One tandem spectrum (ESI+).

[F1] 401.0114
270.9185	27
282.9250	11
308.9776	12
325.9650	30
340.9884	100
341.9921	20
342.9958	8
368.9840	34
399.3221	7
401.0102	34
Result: Precursor loses CH4O to 368.9840, C2H4O2 to 340.9884. Formula candidates: C16H13BrF3N2O2+ (score 0.32, explains 86%). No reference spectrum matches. tR 21.5 min.

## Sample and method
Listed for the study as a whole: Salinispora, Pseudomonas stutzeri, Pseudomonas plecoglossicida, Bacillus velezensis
Acquired on: micrOTOF-Q II
Preparation in this study: Cultivation in A1 liquid medium, ethyl acetate extraction, LC-MS on micrOTOF-Q II.
Material: culture extract
Medium: A1 liquid medium
Extract: ethyl acetate
Title: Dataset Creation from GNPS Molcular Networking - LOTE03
